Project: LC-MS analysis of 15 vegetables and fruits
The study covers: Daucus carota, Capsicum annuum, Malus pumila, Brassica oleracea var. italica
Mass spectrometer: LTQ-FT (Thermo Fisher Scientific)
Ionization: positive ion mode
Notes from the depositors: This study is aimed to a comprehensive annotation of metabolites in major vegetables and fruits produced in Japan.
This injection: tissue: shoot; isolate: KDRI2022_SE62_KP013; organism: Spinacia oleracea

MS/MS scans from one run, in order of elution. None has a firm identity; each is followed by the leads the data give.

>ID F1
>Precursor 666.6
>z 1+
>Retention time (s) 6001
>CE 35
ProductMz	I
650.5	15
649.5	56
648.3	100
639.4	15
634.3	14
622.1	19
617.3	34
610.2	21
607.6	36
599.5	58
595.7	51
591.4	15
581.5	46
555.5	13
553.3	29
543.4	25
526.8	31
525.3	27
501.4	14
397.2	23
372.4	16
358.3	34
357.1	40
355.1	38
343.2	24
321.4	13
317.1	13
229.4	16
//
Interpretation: Ion formula probably C41H80NO5+. The call may need more than this one scan.

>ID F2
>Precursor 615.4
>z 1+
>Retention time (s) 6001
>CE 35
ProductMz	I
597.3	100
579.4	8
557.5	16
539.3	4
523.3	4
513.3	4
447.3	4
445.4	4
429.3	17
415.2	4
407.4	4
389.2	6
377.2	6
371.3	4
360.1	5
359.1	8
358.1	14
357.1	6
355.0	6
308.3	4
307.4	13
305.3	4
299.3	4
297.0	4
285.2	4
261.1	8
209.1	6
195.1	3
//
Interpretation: Ion formula probably C40H55O5+. The call may need more than this one scan.

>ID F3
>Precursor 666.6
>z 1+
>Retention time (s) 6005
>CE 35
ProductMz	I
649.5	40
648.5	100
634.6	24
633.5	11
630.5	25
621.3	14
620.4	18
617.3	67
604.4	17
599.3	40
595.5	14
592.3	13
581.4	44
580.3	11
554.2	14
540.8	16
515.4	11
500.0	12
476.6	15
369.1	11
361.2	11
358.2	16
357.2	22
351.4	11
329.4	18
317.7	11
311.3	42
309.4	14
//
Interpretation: Ion formula probably C41H80NO5+. The call may need more than this one scan.

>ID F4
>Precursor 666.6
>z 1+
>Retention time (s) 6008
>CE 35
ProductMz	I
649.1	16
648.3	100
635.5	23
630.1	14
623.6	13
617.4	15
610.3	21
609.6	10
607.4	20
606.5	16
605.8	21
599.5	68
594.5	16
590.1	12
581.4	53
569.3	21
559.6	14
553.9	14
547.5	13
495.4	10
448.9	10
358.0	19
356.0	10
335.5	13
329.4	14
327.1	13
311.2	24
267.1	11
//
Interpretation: Ion formula probably C41H80NO5+. The call may need more than this one scan.

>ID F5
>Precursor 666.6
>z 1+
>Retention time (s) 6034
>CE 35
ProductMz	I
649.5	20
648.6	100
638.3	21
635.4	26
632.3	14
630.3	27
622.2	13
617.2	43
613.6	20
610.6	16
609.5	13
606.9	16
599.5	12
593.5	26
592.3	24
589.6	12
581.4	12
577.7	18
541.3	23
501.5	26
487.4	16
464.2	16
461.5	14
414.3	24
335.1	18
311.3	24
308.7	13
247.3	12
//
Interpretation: Ion formula probably C41H80NO5+. The call may need more than this one scan.

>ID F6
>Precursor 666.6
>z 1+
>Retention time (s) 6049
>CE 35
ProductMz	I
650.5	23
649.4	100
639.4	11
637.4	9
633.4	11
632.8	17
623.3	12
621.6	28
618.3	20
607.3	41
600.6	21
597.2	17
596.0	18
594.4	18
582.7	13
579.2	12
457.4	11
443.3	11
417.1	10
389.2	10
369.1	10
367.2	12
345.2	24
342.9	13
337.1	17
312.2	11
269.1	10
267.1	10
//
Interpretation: Ion formula probably C41H80NO5+. The call may need more than this one scan.

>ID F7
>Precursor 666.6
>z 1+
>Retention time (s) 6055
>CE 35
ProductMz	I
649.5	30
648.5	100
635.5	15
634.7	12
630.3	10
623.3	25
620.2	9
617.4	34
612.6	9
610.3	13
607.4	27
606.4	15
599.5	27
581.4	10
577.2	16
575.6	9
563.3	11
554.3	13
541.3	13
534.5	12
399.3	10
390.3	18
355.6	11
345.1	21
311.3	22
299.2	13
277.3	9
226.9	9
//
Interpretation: Ion formula probably C41H80NO5+. The call may need more than this one scan.

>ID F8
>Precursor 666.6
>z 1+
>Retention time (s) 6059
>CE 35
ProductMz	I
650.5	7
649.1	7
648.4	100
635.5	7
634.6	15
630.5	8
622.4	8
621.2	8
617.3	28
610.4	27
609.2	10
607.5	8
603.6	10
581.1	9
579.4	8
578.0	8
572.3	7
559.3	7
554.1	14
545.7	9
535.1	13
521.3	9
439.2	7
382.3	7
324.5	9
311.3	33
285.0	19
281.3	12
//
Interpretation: Ion formula probably C41H80NO5+. The call may need more than this one scan.

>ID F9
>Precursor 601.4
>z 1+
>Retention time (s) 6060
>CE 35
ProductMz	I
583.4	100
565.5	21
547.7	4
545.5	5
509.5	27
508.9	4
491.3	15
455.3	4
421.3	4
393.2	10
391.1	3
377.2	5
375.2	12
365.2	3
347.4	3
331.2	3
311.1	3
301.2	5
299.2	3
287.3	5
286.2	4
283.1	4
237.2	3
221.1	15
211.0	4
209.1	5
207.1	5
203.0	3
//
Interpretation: Ion formula probably C40H57O4+. The call may need more than this one scan.

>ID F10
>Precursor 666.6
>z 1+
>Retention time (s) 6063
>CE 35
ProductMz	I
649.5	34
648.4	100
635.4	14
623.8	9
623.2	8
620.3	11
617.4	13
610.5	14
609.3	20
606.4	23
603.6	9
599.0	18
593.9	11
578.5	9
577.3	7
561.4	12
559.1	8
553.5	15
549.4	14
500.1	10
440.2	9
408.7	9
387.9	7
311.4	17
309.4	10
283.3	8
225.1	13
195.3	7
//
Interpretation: Ion formula probably C41H80NO5+. The call may need more than this one scan.

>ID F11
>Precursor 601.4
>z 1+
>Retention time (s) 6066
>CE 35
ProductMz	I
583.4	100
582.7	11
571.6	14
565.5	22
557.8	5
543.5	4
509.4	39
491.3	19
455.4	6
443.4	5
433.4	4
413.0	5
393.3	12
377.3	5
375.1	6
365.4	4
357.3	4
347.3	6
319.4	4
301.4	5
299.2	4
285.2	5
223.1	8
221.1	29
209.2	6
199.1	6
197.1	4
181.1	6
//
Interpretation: Ion formula probably C40H57O4+. The call may need more than this one scan.

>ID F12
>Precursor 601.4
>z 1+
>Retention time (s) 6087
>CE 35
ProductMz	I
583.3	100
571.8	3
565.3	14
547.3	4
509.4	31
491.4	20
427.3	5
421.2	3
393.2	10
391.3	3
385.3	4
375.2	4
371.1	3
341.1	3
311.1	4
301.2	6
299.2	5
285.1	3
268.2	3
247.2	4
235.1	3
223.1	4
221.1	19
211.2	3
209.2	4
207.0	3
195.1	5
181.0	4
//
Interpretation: Ion formula probably C40H57O4+. The call may need more than this one scan.

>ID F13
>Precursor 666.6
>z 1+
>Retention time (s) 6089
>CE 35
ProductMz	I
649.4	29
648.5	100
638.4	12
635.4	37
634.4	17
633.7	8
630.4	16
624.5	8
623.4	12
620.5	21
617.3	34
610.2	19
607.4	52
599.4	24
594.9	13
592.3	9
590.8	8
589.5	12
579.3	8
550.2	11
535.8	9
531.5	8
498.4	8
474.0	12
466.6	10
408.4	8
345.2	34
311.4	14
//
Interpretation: Ion formula probably C41H80NO5+. The call may need more than this one scan.

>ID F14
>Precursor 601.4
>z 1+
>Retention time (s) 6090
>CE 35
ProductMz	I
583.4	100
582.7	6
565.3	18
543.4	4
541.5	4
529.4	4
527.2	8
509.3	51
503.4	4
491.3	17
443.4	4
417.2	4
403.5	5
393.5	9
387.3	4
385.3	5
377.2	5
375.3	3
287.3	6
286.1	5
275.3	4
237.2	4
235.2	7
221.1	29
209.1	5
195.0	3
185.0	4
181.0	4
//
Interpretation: Ion formula probably C40H57O4+. The call may need more than this one scan.

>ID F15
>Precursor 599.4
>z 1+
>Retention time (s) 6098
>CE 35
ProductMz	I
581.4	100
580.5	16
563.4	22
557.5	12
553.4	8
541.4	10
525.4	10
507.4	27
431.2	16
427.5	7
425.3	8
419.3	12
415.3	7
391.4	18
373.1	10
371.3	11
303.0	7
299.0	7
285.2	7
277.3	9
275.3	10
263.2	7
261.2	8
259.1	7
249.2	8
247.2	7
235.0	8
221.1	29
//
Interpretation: Ion formula probably C40H55O4+. The call may need more than this one scan.

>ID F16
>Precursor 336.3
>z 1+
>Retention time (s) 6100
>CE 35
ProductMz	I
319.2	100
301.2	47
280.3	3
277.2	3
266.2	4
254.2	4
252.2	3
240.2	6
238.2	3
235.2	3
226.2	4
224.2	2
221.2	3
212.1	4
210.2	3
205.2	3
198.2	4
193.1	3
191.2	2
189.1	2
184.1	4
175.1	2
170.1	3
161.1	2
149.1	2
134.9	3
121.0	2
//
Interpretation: Ion formula probably C22H42NO+. The call may need more than this one scan.

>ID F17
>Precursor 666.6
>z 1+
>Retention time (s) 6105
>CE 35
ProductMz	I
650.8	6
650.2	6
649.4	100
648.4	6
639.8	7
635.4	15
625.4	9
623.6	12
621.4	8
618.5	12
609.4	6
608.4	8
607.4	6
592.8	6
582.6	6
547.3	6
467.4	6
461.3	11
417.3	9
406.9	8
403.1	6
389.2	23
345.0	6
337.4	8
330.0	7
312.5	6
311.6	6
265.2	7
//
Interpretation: Ion formula probably C41H80NO5+. The call may need more than this one scan.

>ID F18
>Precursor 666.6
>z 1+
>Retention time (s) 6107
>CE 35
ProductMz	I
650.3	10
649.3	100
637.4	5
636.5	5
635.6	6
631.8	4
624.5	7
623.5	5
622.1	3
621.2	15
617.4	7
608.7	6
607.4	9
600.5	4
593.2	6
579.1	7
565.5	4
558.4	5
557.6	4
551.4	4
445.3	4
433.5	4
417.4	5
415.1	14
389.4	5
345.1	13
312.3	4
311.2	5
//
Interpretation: Ion formula probably C41H80NO5+. The call may need more than this one scan.

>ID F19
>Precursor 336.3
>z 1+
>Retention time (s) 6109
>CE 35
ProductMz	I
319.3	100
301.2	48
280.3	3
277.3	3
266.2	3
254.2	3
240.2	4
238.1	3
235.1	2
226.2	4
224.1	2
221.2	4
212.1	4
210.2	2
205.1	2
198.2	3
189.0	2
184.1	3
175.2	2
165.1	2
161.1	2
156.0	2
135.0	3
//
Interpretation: Ion formula probably C22H42NO+. The call may need more than this one scan.
